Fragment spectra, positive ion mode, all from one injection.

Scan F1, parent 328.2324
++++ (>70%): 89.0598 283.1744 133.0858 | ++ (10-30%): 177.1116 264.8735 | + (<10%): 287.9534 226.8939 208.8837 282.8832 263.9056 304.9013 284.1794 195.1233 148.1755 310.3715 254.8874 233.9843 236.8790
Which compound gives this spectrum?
Fragments: 283.1744 C12H27O7+, 177.1116 C8H17O4+, 133.0858 C6H13O3+, 89.0598 C4H9O2+. [M+NH4]+ of C14H30O7; best candidate, uncertain: CCOCCOCCOCCOCCOCCOCCO. Class: Organooxygen compounds. (p = 0.61). Retention time: 114 s.
Possible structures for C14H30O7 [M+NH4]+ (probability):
61% CCOCCOCCOCCOCCOCCOCCO
39% something else

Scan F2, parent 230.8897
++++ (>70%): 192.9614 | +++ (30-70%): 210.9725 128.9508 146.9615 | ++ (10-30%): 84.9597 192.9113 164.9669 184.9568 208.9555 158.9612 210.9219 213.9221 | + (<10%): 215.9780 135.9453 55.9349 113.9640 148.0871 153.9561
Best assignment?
Best ion formula, uncertain: C4HBrNaO5+. Some main peaks are unassigned, so the spectrum may be mixed. Retention time: 93 s.

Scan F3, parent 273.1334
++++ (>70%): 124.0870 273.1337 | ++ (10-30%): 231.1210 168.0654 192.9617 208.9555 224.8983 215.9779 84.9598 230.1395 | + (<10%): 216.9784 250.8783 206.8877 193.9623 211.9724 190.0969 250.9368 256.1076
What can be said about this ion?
Ranked ion formulas (unconfirmed): C14H17N4O2+ 0.11. Retention time: 116 s.

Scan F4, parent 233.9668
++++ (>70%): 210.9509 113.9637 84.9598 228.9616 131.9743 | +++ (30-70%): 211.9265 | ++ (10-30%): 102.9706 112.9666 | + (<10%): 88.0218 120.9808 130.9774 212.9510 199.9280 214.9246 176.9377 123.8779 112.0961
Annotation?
Reads as inorganic or metal-containing ion. (p = 0.80). Retention time: 92 s.

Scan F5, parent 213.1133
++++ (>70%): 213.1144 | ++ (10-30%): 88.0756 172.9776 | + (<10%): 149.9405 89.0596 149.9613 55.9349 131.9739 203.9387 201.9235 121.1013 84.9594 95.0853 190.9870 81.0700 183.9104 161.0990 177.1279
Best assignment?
Not annotated. Retention time: 116 s.

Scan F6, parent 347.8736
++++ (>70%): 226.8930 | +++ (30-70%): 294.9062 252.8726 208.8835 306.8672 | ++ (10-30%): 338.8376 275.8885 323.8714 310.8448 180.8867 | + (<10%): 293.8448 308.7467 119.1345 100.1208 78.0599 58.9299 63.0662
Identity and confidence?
Reads as inorganic or metal-containing ion. (p = 0.80). Retention time: 84 s.

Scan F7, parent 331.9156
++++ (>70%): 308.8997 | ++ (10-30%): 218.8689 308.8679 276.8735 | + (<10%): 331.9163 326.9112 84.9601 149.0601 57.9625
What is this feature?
Reads as inorganic or metal-containing ion. (p = 0.80). Retention time: 94 s.

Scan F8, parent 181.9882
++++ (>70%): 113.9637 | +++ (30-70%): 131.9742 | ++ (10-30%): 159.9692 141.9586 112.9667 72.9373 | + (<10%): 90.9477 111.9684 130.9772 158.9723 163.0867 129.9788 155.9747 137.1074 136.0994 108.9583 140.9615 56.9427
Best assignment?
Reads as inorganic or metal-containing ion. (p = 0.80). Retention time: 113 s.

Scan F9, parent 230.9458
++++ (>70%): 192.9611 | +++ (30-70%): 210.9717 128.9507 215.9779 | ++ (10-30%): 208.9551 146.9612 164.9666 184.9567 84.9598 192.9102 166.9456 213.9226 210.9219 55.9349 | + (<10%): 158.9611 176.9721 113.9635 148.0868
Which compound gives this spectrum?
Reads as inorganic or metal-containing ion. (p = 0.80). Retention time: 107 s.

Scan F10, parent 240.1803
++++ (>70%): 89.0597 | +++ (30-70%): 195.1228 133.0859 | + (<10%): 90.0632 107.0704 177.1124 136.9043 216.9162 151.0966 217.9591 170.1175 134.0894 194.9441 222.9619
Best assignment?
Fragments: 195.1228 C8H19O5+, 177.1124 C8H17O4+, 151.0966 C6H15O4+, 107.0704 C4H11O3+, 89.0597 C4H9O2+. [M+NH4]+ of C10H22O5, probably 3,6,9,12-Tetraoxatetradecan-1-ol, CCOCCOCCOCCOCCO. Class: Organooxygen compounds. (p = 0.75). Retention time: 114 s.
Possible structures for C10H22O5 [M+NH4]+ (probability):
75% 3,6,9,12-Tetraoxatetradecan-1-ol, CCOCCOCCOCCOCCO
25% something else

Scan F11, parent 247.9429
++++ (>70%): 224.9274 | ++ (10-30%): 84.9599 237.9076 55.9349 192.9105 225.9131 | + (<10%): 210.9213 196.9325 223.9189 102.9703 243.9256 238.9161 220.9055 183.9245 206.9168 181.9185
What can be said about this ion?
Reads as inorganic or metal-containing ion. (p = 0.80). Retention time: 95 s.

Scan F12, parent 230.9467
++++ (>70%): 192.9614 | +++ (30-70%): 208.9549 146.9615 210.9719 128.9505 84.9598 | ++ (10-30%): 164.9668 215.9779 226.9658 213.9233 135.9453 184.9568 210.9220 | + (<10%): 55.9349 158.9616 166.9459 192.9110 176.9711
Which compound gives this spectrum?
Reads as inorganic or metal-containing ion. (p = 0.80). Retention time: 77 s.

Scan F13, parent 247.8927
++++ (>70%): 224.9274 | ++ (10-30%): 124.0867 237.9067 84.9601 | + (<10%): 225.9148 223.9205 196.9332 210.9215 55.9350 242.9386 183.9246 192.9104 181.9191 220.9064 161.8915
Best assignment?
Reads as inorganic or metal-containing ion. (p = 0.80). Retention time: 108 s.

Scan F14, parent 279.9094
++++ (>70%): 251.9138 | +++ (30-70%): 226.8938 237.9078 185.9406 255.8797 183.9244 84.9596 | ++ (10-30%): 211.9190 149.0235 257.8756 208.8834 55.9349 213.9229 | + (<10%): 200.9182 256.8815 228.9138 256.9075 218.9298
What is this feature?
Reads as inorganic or metal-containing ion. (p = 0.80). Retention time: 99 s.

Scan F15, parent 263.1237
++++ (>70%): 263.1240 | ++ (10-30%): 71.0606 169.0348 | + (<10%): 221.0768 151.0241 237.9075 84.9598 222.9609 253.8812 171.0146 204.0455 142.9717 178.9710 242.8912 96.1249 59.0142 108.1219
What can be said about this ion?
Precursor loses C3H6 to 221.0768. Retention time: 113 s.

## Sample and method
Instrument: Q Exactive
Study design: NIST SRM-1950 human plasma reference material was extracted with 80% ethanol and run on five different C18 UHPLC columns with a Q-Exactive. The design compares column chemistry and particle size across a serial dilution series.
Run details: run type: blank; method: Luna 1.6 um C18 PS
Dataset: NIST Standard Reference Material Human Serum - Column Comparability
Repository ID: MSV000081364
